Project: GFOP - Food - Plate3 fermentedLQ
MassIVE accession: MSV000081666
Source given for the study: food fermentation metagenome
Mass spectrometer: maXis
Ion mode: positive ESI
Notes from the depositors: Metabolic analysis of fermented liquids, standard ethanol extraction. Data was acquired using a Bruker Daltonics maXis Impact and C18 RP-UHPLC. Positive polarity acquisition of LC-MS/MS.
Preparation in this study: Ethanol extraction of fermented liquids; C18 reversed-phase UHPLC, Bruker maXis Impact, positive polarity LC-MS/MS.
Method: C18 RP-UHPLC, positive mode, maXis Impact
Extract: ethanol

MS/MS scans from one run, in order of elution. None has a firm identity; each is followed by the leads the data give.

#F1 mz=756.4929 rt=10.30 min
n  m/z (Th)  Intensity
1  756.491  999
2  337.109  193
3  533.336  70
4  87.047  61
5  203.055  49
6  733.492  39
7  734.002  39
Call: Best ion formula, uncertain: C40H70NO12+. This scan alone may not settle the call. Estimated probability 0.69.
Chance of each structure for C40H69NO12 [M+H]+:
- Mitemcinal, CCC1OC(=O)C(C)C(OC2CC(C)(OC)C(O)C(C)O2)C(C)C(OC2OC(C)CC(N(C)C(C)C)C2O)C2(C)CC(C)=C(O2)C(C)C(=O)C1(C)OC, p=0.18
- other, p=0.82

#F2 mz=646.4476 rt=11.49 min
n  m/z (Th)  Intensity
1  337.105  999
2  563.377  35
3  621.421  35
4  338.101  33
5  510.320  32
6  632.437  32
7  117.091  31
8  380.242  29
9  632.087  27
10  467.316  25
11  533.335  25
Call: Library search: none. Formula candidates: C41H60NO5+, score 0.27.

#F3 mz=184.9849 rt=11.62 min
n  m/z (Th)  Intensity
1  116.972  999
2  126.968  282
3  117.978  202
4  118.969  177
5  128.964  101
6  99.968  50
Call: Likely inorganic or metal-containing ion. Estimated probability 0.80.

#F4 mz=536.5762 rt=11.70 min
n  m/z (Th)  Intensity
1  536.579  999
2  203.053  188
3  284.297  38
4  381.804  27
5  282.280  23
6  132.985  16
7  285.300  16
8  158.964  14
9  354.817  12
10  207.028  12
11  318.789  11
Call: Best ion formula, uncertain: C36H74NO+. This scan alone may not settle the call.

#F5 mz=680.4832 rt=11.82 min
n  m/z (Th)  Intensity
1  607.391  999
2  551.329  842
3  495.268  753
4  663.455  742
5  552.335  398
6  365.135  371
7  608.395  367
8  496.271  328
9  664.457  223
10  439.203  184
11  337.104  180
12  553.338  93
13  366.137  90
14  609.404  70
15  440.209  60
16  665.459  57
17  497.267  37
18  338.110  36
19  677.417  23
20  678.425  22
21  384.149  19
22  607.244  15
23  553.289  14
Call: Main product ions: 607.391 C38H56O4P+, 551.329 C34H48O4P+. [M+NH4]+ of C42H63O4P, probably Tris(2,4-di-tert-butylphenyl)phosphate, CC(C)(C)c1ccc(OP(=O)(Oc2ccc(C(C)(C)C)cc2C(C)(C)C)Oc2ccc(C(C)(C)C)cc2C(C)(C)C)c(C(C)(C)C)c1. Likely class: Organic phosphoric acids and derivatives. Estimated probability 0.82.
Chance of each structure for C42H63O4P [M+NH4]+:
- Tris(2,4-di-tert-butylphenyl)phosphate, CC(C)(C)c1ccc(OP(=O)(Oc2ccc(C(C)(C)C)cc2C(C)(C)C)Oc2ccc(C(C)(C)C)cc2C(C)(C)C)c(C(C)(C)C)c1, p=0.82
- other, p=0.18

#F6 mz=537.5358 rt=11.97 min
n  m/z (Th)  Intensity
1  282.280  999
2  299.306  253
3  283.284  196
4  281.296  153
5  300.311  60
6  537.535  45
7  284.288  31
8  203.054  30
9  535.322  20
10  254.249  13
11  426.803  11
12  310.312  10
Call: Fragments: 299.306 C18H39N2O+, 282.280 C18H36NO+, 281.296 C18H37N2+. Tentatively N-[2-(hexadecanoylamino)ethyl]hexadecanamide, CCCCCCCCCCCCCCCC(=O)NCCNC(=O)CCCCCCCCCCCCCCC or a related isomer (C34H68N2O2, [M+H]+). Estimated probability 0.68.
Chance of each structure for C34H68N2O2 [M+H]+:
- N-[2-(hexadecanoylamino)ethyl]hexadecanamide, CCCCCCCCCCCCCCCC(=O)NCCNC(=O)CCCCCCCCCCCCCCC, p=0.68
- other, p=0.32

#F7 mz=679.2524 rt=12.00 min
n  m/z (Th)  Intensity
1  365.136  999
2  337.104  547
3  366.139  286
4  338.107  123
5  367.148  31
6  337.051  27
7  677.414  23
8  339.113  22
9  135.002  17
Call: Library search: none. Formula candidates: C38H40NaO10+, score 0.09.

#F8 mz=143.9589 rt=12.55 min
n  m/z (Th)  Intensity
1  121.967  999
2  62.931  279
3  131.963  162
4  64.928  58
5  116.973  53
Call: Likely inorganic or metal-containing ion. Estimated probability 0.80.

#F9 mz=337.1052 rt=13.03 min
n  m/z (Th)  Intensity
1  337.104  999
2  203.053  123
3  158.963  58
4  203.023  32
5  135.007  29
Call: Best ion formula, uncertain: C18H18NaO5+. This scan alone may not settle the call.

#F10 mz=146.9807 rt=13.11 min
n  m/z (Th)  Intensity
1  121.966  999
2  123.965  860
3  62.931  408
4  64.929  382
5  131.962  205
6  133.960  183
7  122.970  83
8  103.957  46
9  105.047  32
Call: Likely inorganic or metal-containing ion. Estimated probability 0.80.

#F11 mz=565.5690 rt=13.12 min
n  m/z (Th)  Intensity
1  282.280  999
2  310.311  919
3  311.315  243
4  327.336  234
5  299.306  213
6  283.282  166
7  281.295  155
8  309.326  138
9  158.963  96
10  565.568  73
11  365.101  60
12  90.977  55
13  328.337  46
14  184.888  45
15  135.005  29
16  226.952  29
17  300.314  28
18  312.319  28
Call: Tentatively N-[2-(hexadecanoylamino)ethyl]octadecanamide, CCCCCCCCCCCCCCCCCC(=O)NCCNC(=O)CCCCCCCCCCCCCCC or a related isomer (C36H72N2O2, [M+H]+). Estimated probability 0.58.
Chance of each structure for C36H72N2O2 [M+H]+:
- N-[2-(hexadecanoylamino)ethyl]octadecanamide, CCCCCCCCCCCCCCCCCC(=O)NCCNC(=O)CCCCCCCCCCCCCCC, p=0.58
- other, p=0.42

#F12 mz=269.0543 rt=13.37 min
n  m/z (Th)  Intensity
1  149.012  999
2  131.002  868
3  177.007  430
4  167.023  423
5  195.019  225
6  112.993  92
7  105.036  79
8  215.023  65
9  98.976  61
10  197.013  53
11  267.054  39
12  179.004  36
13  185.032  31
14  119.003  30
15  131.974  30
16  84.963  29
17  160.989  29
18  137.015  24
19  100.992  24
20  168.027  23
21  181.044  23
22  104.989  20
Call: Likely metal adduct ion. Estimated probability 0.70.

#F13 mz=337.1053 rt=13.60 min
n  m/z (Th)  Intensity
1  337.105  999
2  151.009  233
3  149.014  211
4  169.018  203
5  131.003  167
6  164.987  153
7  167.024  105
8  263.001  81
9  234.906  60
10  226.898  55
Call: The ion is C18H18NaO5+. Another ion of the same compound would help confirm this. Some main peaks are unassigned, so the spectrum may be mixed.
